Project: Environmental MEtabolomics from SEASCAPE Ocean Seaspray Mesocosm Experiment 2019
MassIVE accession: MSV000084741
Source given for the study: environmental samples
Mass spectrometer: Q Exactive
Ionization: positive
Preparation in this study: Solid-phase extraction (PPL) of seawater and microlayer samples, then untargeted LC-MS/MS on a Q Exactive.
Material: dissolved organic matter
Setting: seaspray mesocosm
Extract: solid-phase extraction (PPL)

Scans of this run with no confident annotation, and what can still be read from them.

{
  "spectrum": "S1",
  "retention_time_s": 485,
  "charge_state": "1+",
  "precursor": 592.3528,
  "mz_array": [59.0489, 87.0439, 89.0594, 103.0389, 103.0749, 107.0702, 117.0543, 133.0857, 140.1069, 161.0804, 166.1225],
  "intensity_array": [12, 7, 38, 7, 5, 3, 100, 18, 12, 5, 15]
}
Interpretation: Assigned ions: 117.0543 C5H9O3+, 89.0594 C4H9O2+. [M+NH4]+ of C25H50O14, probably COC(=O)COCCOCCOCCOCCOCCOCCOCCOCCOCCOCCOCCO. Estimated probability 0.71.
Structure candidates for C25H50O14 [M+NH4]+, most likely first: COC(=O)COCCOCCOCCOCCOCCOCCOCCOCCOCCOCCOCCO: 0.71; O=C(O)CCOCCOCCOCCOCCOCCOCCOCCOCCOCCOCCOCCO: 0.03; other: 0.26

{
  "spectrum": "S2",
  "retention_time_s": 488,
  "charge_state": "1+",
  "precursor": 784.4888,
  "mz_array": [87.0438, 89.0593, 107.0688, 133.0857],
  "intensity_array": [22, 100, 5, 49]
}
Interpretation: [M+NH4]+ of C34H70O18, probably HO-PEG17-OH, OCCOCCOCCOCCOCCOCCOCCOCCOCCOCCOCCOCCOCCOCCOCCOCCOCCO. Class: Organooxygen compounds. Estimated probability 0.87.
Structure candidates for C34H70O18 [M+NH4]+, most likely first: HO-PEG17-OH, OCCOCCOCCOCCOCCOCCOCCOCCOCCOCCOCCOCCOCCOCCOCCOCCOCCO: 0.87; other: 0.13

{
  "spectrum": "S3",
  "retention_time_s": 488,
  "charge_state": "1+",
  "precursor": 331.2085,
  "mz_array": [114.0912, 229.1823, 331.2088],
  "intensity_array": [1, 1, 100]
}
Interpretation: Composition C15H32NaO6+; not identified further. Another ion of the same compound would help confirm this.

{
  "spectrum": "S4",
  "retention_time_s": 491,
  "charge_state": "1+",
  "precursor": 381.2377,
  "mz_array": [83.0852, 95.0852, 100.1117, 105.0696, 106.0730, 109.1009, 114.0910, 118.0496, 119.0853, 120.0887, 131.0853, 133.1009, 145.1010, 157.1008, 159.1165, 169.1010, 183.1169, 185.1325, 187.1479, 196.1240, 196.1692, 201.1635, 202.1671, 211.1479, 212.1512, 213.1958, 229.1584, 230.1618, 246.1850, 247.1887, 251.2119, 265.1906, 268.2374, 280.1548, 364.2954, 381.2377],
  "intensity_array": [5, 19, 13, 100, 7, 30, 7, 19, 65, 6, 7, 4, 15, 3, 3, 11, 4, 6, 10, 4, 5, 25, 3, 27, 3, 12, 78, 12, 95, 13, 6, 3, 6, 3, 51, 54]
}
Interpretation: Tentative formulas, best first: C20H33N2O5+ 0.51. If right, neutral C20H32N2O5, [M+H]+. Assuming C20H33N2O5+: main product ions: 246.1850 C16H24NO+, 229.1584 C16H21O+, 105.0696 C8H9+.

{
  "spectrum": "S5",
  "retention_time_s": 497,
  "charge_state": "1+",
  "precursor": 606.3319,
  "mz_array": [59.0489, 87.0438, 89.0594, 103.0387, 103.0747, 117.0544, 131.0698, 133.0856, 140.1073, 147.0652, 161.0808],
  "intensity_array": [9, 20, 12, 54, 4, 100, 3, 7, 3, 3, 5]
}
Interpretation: Assigned ions: 117.0544 C5H9O3+, 103.0387 C4H7O3+, 87.0438 C4H7O2+. [M+NH4]+ of C25H48O15, probably COC(=O)COCCOCCOCCOCCOCCOCCOCCOCCOCCOCCOCC(=O)O. Class: Carboxylic acids and derivatives. Estimated probability 0.71.
Structure candidates for C25H48O15 [M+NH4]+, most likely first: COC(=O)COCCOCCOCCOCCOCCOCCOCCOCCOCCOCCOCC(=O)O: 0.71; other: 0.29

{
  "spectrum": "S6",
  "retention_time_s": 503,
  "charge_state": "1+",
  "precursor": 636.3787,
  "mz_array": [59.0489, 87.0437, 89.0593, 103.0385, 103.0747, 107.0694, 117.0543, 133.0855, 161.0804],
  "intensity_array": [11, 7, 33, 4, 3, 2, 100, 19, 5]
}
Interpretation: Assigned ions: 133.0855 C6H13O3+, 117.0543 C5H9O3+, 89.0593 C4H9O2+. [M+NH4]+ of C27H54O15, probably COC(=O)COCCOCCOCCOCCOCCOCCOCCOCCOCCOCCOCCOCCO. Estimated probability 0.74.
Structure candidates for C27H54O15 [M+NH4]+, most likely first: COC(=O)COCCOCCOCCOCCOCCOCCOCCOCCOCCOCCOCCOCCO: 0.74; O=C(O)CCOCCOCCOCCOCCOCCOCCOCCOCCOCCOCCOCCOCCO: 0.06; other: 0.20

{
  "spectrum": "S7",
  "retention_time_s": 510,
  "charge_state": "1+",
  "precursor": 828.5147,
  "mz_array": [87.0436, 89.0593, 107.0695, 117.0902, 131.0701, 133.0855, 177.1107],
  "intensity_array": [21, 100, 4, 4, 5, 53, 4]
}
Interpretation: Fragment formulas: 133.0855 C6H13O3+, 89.0593 C4H9O2+. [M+NH4]+ of C36H74O19, probably OCCOCCOCCOCCOCCOCCOCCOCCOCCOCCOCCOCCOCCOCCOCCOCCOCCOCCO. Class: Organooxygen compounds. Estimated probability 0.70.
Structure candidates for C36H74O19 [M+NH4]+, most likely first: OCCOCCOCCOCCOCCOCCOCCOCCOCCOCCOCCOCCOCCOCCOCCOCCOCCOCCO: 0.70; other: 0.30

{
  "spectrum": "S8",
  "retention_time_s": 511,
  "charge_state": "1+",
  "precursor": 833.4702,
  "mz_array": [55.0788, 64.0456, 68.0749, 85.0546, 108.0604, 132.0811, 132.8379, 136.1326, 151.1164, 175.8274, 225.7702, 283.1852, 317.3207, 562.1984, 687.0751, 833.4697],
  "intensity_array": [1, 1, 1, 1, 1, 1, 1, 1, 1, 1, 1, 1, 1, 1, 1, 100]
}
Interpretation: Best ion formula, uncertain: C36H74NaO19+. Another ion of the same compound would help confirm this.

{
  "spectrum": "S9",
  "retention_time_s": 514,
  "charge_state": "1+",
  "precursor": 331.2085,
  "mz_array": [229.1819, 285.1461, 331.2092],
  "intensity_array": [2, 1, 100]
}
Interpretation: Composition C15H32NaO6+; not identified further. Another ion of the same compound would help confirm this.

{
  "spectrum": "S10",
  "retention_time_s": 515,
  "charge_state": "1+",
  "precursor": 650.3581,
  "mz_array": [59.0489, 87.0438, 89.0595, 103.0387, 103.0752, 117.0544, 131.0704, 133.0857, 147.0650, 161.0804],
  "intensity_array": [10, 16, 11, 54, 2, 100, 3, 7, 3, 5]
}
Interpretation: [M+NH4]+ of C27H52O16, probably COC(=O)COCCOCCOCCOCCOCCOCCOCCOCCOCCOCCOCCOCC(=O)O. Estimated probability 0.71.
Structure candidates for C27H52O16 [M+NH4]+, most likely first: COC(=O)COCCOCCOCCOCCOCCOCCOCCOCCOCCOCCOCCOCC(=O)O: 0.71; other: 0.29

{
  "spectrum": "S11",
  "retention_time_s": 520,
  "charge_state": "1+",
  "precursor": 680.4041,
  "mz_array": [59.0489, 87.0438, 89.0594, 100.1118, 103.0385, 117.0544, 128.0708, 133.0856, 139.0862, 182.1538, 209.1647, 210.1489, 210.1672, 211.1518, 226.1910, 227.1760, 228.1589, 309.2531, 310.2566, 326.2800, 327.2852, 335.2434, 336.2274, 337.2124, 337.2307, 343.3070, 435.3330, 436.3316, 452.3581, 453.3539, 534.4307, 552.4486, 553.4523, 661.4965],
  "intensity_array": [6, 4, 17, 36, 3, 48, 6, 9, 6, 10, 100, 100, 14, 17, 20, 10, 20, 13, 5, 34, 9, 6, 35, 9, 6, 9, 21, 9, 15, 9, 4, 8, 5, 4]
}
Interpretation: Assigned ions: 228.1589 C12H22NO3+, 210.1489 C12H20NO2+, 117.0544 C5H9O3+. Best ion formula, uncertain: C29H62NO16+. Estimated probability 0.85.

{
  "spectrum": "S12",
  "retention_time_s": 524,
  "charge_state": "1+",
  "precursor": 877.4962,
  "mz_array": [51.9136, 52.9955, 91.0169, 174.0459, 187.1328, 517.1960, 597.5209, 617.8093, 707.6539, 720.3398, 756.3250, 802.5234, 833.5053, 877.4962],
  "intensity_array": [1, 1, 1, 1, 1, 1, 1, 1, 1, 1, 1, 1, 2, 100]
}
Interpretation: Mass differences fit CO2 to 833.5053. Best ion formula, uncertain: C38H78NaO20+. Another ion of the same compound would help confirm this.

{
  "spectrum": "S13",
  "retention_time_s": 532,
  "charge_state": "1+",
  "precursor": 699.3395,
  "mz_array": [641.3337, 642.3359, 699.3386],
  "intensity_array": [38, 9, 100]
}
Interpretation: Ion C29H56NaO17+, likely [M+Na]+ of C29H56O17; structure open. Class: Carboxylic acids and derivatives. Estimated probability 0.82.
Structure candidates for C29H56O17 [M+Na]+, most likely first: COC(=O)COCCOCCOCCOCCOCCOCCOCCOCCOCCOCCOCCOCCOCC(=O)O: 0.45; other: 0.55

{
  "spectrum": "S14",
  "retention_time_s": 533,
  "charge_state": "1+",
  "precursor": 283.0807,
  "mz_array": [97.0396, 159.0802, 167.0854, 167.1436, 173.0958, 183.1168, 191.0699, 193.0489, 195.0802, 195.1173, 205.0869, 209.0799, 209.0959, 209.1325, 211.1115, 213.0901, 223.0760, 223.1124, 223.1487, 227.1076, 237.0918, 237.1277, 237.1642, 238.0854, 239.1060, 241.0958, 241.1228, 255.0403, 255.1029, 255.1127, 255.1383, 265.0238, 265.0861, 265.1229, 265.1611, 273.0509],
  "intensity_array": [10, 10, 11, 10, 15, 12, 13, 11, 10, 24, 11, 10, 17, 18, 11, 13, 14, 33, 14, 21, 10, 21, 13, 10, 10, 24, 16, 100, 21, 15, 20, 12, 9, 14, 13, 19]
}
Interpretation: Mass differences fit C2H2O3 to 209.0799. Composition C13H15O7+; not identified further. This scan alone may not settle the call.

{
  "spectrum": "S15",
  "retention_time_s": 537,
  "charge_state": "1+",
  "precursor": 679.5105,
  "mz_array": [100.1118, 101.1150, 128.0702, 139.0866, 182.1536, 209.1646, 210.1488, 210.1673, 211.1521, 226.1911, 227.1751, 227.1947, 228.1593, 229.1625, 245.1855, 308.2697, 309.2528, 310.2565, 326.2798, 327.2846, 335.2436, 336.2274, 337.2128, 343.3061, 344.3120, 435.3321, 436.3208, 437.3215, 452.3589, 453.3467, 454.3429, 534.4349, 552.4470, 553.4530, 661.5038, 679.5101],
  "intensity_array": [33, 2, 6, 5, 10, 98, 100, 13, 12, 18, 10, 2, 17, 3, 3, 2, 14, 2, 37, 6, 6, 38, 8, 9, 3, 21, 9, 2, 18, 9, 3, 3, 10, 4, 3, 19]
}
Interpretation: Tentatively O=C1CCCCC(=O)NCCCCCCNC(=O)CCCCC(=O)NCCCCCCNC(=O)CCCCC(=O)NCCCCCCN1 or a related isomer (C36H66N6O6, [M+H]+). Class: Lactams. This scan alone may not settle the call. Estimated probability 0.50.
Structure candidates for C36H66N6O6 [M+H]+, most likely first: O=C1CCCCC(=O)NCCCCCCNC(=O)CCCCC(=O)NCCCCCCNC(=O)CCCCC(=O)NCCCCCCN1: 0.29; other: 0.71

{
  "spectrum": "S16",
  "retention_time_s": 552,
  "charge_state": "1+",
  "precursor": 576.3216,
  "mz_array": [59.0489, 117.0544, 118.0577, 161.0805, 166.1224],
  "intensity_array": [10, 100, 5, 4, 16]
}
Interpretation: Main product ions: 166.1224 C10H16NO+, 117.0544 C5H9O3+. Tentatively COC(=O)COCCOCCOCCOCCOCCOCCOCCOCCOCCOCC(=O)OC (C24H46O14, [M+NH4]+). Class: Carboxylic acids and derivatives. Estimated probability 0.57.
Structure candidates for C24H46O14 [M+NH4]+, most likely first: COC(=O)COCCOCCOCCOCCOCCOCCOCCOCCOCCOCC(=O)OC: 0.57; O=C(O)CCOCCOCCOCCOCCOCCOCCOCCOCCOCCOCCC(=O)O: 0.08; other: 0.35
